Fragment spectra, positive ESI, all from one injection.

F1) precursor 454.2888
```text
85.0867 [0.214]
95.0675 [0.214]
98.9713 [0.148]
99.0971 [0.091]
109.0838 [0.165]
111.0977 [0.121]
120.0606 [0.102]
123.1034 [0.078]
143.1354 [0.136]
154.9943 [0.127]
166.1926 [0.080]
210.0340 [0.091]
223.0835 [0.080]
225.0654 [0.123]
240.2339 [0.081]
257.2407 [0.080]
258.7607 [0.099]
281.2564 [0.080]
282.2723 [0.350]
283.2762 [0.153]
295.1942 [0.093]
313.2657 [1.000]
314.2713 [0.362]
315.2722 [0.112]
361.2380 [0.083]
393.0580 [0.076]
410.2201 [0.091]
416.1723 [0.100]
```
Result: Ion formula probably C21H45NO7P+. This scan alone may not settle the call. Retention time: 6.7 min.

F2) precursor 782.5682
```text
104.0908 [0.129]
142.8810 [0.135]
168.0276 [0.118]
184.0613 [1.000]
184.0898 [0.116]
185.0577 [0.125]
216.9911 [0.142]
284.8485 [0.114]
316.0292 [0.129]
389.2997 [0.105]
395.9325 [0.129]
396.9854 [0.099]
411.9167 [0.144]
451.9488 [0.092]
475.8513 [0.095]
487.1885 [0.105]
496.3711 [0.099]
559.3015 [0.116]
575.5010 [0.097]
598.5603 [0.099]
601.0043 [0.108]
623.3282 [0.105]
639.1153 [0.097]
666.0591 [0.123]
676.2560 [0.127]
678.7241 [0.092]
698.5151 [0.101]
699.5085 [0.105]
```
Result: Ion formula probably C44H81NO8P+. Retention time: 7.8 min.

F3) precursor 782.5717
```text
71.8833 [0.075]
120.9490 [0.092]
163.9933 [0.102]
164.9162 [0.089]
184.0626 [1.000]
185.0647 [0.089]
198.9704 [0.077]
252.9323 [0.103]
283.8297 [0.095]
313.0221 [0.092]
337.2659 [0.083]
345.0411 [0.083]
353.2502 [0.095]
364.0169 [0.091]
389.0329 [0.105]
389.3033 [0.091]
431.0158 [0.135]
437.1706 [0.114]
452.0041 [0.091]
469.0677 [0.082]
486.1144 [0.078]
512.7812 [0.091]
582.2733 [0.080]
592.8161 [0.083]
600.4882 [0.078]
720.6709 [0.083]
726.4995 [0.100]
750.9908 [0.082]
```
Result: Ion formula probably C44H81NO8P+. This scan alone may not settle the call. Some main peaks are unassigned, so the spectrum may be mixed. Retention time: 7.9 min.

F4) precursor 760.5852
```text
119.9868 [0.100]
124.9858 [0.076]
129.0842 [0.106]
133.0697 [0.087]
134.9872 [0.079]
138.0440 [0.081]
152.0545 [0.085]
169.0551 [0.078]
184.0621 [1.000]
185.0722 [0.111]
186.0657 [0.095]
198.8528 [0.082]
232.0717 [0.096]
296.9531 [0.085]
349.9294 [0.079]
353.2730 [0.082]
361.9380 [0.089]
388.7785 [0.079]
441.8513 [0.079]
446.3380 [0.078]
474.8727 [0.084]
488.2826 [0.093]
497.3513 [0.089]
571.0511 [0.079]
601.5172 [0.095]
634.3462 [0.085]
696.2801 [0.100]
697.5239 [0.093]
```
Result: Ion formula probably C42H83NO8P+. This scan alone may not settle the call. Retention time: 8.2 min.

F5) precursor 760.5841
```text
86.0782 [0.098]
109.0867 [0.135]
122.9248 [0.092]
128.9372 [0.110]
136.0608 [0.099] "C4H10NO4+"
157.0093 [0.093]
167.0498 [0.083] "C12H7O+"
176.0561 [0.080] "C6H10NO5+"
183.8483 [0.099]
184.0607 [1.000]
185.0652 [0.086]
186.0639 [0.093]
215.0248 [0.087]
264.2613 [0.161]
279.9678 [0.099]
295.3584 [0.102]
313.2647 [0.080]
337.2679 [0.081]
379.1759 [0.089]
400.9364 [0.102]
413.1244 [0.096]
463.2048 [0.087]
479.3270 [0.095]
506.0063 [0.080]
547.3450 [0.086]
597.7437 [0.084]
758.5535 [0.083]
760.5851 [0.141] "C42H83NO8P+ (precursor)"
```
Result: Tentatively the lipid PC 34:1 (C42H83NO8P, [M]+). Retention time: 8.3 min.

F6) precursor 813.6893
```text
86.0765 [0.083]
103.9267 [0.116]
146.9684 [0.110]
151.1365 [0.073]
168.0227 [0.084]
168.0691 [0.082]
176.0589 [0.089]
184.0624 [1.000]
185.0605 [0.099] "C12H9O2+"
186.0602 [0.132]
207.9887 [0.152]
264.2563 [0.117]
282.2680 [0.093]
292.0872 [0.087]
322.1804 [0.090]
334.8412 [0.073]
354.0692 [0.073]
372.3671 [0.072]
542.4964 [0.094]
559.2084 [0.074]
598.9163 [0.087]
605.5411 [0.124]
626.5146 [0.096]
645.7067 [0.072]
677.9434 [0.100]
712.4448 [0.070]
757.5538 [0.074]
813.6807 [0.086] "C47H94N2O6P+ (precursor)"
```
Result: Ion formula probably C47H94N2O6P+. This scan alone may not settle the call. Retention time: 8.3 min.

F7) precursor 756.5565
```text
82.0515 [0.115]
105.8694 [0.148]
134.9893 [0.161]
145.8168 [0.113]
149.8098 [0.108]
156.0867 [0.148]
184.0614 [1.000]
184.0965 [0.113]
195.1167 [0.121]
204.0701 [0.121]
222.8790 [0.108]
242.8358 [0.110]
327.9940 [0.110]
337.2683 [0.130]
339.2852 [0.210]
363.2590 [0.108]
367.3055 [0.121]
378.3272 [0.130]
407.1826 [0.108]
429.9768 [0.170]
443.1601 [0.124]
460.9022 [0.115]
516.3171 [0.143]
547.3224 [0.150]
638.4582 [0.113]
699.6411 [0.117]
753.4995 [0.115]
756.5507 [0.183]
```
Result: Ion formula probably C42H79NO8P+. This scan alone may not settle the call. Retention time: 8.3 min.

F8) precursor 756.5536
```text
90.9888 [0.130]
120.9468 [0.090]
134.0185 [0.087]
150.9971 [0.096]
164.9367 [0.097]
164.9801 [0.104]
177.0958 [0.092]
177.1632 [0.101] "C13H21+"
184.0607 [1.000]
186.0655 [0.089]
187.1682 [0.085] "C11H23O2+"
197.0486 [0.096]
205.0937 [0.094]
220.8594 [0.113]
221.1194 [0.107] "C16H15N+•"
260.9433 [0.085]
338.2729 [0.113]
339.2946 [0.089]
389.3232 [0.084] "C22H45O5+"
395.3477 [0.109]
423.8975 [0.111]
495.4199 [0.085]
508.7246 [0.084]
535.2649 [0.092]
613.5399 [0.084]
698.4739 [0.096] "C38H69NO8P+ (C4H10 lost)"
716.4295 [0.085]
726.5533 [0.084]
```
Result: Probably PS O-36:2, C42H80NO9P, as [M+H-H2O]+. Retention time: 8.5 min.

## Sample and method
Species: Homo sapiens
Instrument: maXis
Material: sputum
Method: C18 reversed-phase, positive ESI, maXis qTOF
Study: Cross Sectional CF Sputum Samples
